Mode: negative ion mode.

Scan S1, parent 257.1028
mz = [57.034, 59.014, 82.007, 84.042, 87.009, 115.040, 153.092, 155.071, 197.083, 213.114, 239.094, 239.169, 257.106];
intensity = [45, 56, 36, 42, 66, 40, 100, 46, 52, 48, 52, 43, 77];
assignment = ["C3H5O-", "C2H3O2-", "C4H2O2-•", "", "C3H3O3-", "C5H7O3-", "C9H13O2-", "C8H11O3-", "C10H13O4- (loss of C2H4O2)", "", "", "", "C12H17O6- (precursor)"]
ID: Ion formula C12H17O6-; adduct and structure open. This scan alone may not settle the call. The spectrum may be mixed. Observed at 124 s. Energy setting: 30.

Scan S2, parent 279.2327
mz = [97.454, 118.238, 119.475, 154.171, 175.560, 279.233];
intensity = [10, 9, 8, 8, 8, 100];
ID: Ion formula C18H31O2-; adduct and structure open. Another ion of the same compound would help confirm this. Observed at 124 s. Energy setting: 30.

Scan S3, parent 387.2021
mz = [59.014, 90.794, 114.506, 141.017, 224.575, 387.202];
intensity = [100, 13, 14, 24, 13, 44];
assignment = ["C2H3O2-", "", "", "", "", "C19H31O8- (precursor)"]
ID: Tentative composition C19H31O8-. The spectrum may be mixed. Observed at 124 s. Energy setting: 30.

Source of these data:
Source: Caenorhabditis elegans
MS platform: Thermo Orbitrap ID-X Tribrid
Genotype: osm-8(dr170) mutant
Medium: NGM plates with OP50, 51 mM NaCl
Method: negative mode lipidomics, C18
Material: whole worms (day 1 adults)
Time: day 1 adult
Sample: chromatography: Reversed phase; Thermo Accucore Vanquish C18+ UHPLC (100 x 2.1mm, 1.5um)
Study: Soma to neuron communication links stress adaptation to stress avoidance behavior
